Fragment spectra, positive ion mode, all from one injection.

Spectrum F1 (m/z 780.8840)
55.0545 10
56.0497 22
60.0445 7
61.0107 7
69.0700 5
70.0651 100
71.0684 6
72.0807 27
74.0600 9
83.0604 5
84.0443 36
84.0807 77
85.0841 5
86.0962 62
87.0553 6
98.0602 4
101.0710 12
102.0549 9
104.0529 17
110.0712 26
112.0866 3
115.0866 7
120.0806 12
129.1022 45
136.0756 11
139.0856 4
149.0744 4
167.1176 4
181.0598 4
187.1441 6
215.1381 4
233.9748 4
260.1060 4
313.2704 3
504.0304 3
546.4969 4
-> Small ions: 136.0756 C8H10NO+, 129.1022 C6H13N2O+, 120.0806 C8H10N+, 115.0866 C5H11N2O+, 110.0712 C5H8N3+, 102.0549 C4H8NO2+, 101.0710 C4H9N2O+, 87.0553 C3H7N2O+, 86.0962 C5H12N+, 84.0807 C5H10N+, 84.0443 C4H6NO+, 74.0600 C3H8NO+, 72.0807 C4H10N+, 70.0651 C4H8N+, 60.0445 C2H6NO+, 56.0497 C3H6N+, 55.0545 C4H7+. Possible markers: 110.0712 (histidine immonium), 86.0962 (leucine or isoleucine immonium), 84.0807 (lysine or pipecolate immonium). Observed at 4.5 min.

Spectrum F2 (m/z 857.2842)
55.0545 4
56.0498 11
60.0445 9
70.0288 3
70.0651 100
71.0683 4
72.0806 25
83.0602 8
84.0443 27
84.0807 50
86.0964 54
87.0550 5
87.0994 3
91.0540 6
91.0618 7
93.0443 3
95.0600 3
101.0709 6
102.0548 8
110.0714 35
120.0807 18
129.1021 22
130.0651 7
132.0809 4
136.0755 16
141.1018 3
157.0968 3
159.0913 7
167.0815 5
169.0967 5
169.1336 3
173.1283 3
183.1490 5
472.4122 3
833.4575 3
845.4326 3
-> Small ions: 169.0967 C8H13N2O2+, 159.0913 C10H11N2+, 136.0755 C8H10NO+, 130.0651 C9H8N+, 129.1021 C6H13N2O+, 120.0807 C8H10N+, 110.0714 C5H8N3+, 102.0548 C4H8NO2+, 101.0709 C4H9N2O+, 91.0540 C7H7+, 86.0964 C5H12N+, 84.0807 C5H10N+, 84.0443 C4H6NO+, 83.0602 C4H7N2+, 72.0806 C4H10N+, 70.0651 C4H8N+, 60.0445 C2H6NO+, 56.0498 C3H6N+. Possible markers: 136.0755 (tyrosine immonium), 120.0807 (phenylalanine immonium), 110.0714 (histidine immonium). Observed at 4.9 min.

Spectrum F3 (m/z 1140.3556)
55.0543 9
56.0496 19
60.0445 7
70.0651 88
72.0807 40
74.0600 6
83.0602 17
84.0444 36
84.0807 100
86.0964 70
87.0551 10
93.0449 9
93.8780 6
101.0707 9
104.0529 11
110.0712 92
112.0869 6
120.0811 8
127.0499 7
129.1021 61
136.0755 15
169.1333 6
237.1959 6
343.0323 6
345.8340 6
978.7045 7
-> Small ions: 169.1333 C9H17N2O+, 136.0755 C8H10NO+, 129.1021 C6H13N2O+, 127.0499 C5H7N2O2+, 120.0811 C8H10N+, 112.0869 C5H10N3+, 110.0712 C5H8N3+, 101.0707 C4H9N2O+, 93.0449 C5H5N2+, 87.0551 C3H7N2O+, 86.0964 C5H12N+, 84.0807 C5H10N+, 84.0444 C4H6NO+, 83.0602 C4H7N2+, 74.0600 C3H8NO+, 72.0807 C4H10N+, 70.0651 C4H8N+, 60.0445 C2H6NO+, 56.0496 C3H6N+, 55.0543 C4H7+. Possible markers: 110.0712 (histidine immonium), 86.0964 (leucine or isoleucine immonium), 84.0807 (lysine or pipecolate immonium). Observed at 4.2 min.

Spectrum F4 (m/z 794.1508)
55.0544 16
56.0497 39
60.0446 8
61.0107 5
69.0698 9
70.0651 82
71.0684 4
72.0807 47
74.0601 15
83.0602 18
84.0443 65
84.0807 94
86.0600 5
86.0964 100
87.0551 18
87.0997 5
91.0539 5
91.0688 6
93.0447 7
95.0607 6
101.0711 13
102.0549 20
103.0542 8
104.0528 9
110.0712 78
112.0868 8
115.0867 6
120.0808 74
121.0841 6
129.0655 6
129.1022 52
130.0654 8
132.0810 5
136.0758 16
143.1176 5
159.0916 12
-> Small ions: 159.0916 C10H11N2+, 143.1176 C7H15N2O+, 136.0758 C8H10NO+, 130.0654 C9H8N+, 129.1022 C6H13N2O+, 129.0655 C5H9N2O2+, 120.0808 C8H10N+, 115.0867 C5H11N2O+, 112.0868 C5H10N3+, 110.0712 C5H8N3+, 103.0542 C8H7+, 102.0549 C4H8NO2+, 101.0711 C4H9N2O+, 95.0607 C5H7N2+, 93.0447 C5H5N2+, 87.0551 C3H7N2O+, 86.0964 C5H12N+, 86.0600 C4H8NO+, 84.0807 C5H10N+, 84.0443 C4H6NO+, 83.0602 C4H7N2+, 74.0601 C3H8NO+, 72.0807 C4H10N+, 70.0651 C4H8N+, 69.0698 C5H9+, 60.0446 C2H6NO+, 56.0497 C3H6N+, 55.0544 C4H7+. Possible markers: 136.0758 (tyrosine immonium), 120.0808 (phenylalanine immonium), 110.0712 (histidine immonium). Observed at 4.9 min.

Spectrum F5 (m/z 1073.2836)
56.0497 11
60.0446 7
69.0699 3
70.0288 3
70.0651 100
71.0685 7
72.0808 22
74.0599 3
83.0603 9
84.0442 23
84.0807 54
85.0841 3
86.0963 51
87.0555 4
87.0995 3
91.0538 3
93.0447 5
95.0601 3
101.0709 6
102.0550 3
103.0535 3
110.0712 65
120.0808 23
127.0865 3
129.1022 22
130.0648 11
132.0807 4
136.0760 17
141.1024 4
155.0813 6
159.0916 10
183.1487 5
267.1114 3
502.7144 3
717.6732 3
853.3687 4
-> Small ions: 159.0916 C10H11N2+, 155.0813 C7H11N2O2+, 136.0760 C8H10NO+, 130.0648 C9H8N+, 129.1022 C6H13N2O+, 120.0808 C8H10N+, 110.0712 C5H8N3+, 101.0709 C4H9N2O+, 86.0963 C5H12N+, 84.0807 C5H10N+, 84.0442 C4H6NO+, 83.0603 C4H7N2+, 72.0808 C4H10N+, 70.0651 C4H8N+, 60.0446 C2H6NO+, 56.0497 C3H6N+. Possible markers: 136.0760 (tyrosine immonium), 120.0808 (phenylalanine immonium), 110.0712 (histidine immonium). Observed at 5.0 min.

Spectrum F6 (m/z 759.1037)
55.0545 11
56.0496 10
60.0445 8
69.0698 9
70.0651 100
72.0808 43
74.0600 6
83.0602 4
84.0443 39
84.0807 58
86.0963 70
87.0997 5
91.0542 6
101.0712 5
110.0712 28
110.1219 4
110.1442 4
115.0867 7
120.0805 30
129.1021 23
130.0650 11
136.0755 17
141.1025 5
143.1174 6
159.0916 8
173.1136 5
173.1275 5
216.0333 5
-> Small ions: 159.0916 C10H11N2+, 143.1174 C7H15N2O+, 136.0755 C8H10NO+, 130.0650 C9H8N+, 129.1021 C6H13N2O+, 120.0805 C8H10N+, 115.0867 C5H11N2O+, 110.0712 C5H8N3+, 91.0542 C7H7+, 86.0963 C5H12N+, 84.0807 C5H10N+, 84.0443 C4H6NO+, 74.0600 C3H8NO+, 72.0808 C4H10N+, 70.0651 C4H8N+, 69.0698 C5H9+, 60.0445 C2H6NO+, 56.0496 C3H6N+, 55.0545 C4H7+. Possible markers: 136.0755 (tyrosine immonium), 120.0805 (phenylalanine immonium), 110.0712 (histidine immonium). Observed at 4.9 min.

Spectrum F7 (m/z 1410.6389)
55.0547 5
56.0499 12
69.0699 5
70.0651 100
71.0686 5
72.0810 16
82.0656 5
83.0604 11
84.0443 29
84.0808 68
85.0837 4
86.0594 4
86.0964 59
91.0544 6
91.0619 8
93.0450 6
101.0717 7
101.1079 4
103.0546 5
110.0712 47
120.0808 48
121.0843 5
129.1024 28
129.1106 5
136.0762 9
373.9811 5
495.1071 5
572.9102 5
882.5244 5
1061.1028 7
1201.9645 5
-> Small ions: 136.0762 C8H10NO+, 129.1024 C6H13N2O+, 120.0808 C8H10N+, 110.0712 C5H8N3+, 93.0450 C5H5N2+, 91.0544 C7H7+, 86.0964 C5H12N+, 84.0808 C5H10N+, 84.0443 C4H6NO+, 83.0604 C4H7N2+, 82.0656 C5H8N+, 72.0810 C4H10N+, 70.0651 C4H8N+, 69.0699 C5H9+, 56.0499 C3H6N+, 55.0547 C4H7+. Possible markers: 120.0808 (phenylalanine immonium), 110.0712 (histidine immonium), 86.0964 (leucine or isoleucine immonium). Observed at 4.9 min.

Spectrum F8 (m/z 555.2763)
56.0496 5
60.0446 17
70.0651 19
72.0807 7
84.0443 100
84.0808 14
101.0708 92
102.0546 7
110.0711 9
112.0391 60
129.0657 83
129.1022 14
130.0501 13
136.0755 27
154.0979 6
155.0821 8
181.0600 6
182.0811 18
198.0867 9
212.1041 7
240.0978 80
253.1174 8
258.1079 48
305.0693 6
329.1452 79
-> Tentative composition C24H39N6O9+. Confidence 0.54. Observed at 3.2 min.
Fragment ions: 56.0496 C3H6N+; 60.0446 C2H6NO+; 70.0651 C4H8N+; 72.0807 C4H10N+; 84.0443 C4H6NO+; 84.0808 C5H10N+; 101.0708 C4H9N2O+; 102.0546 C4H8NO2+; 110.0711 C5H8N3+; 112.0391 C5H6NO2+; 129.0657 C5H9N2O2+; 129.1022 C6H13N2O+; 130.0501 C5H8NO3+; 136.0755 C8H10NO+; 154.0979 C7H12N3O+; 155.0821 C7H11N2O2+; 181.0600 C8H9N2O3+; 182.0811 C9H12NO3+; 198.0867 C8H12N3O3+; 240.0978 C10H14N3O4+; 253.1174 C12H17N2O4+; 258.1079 C10H16N3O5+; 329.1452 C13H21N4O6+

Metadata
Sample origin: Mus musculus
Instrument: Q Exactive
Preparation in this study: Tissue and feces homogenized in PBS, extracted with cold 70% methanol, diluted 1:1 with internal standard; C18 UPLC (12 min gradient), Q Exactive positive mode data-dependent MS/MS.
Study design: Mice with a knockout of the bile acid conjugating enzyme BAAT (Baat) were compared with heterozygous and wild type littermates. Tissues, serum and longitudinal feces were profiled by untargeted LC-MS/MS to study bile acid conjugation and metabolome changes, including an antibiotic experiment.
Genotype: Baat knockout
Material: feces
Extract: 70% methanol
Dataset: BAAT knockout mouse metabolome
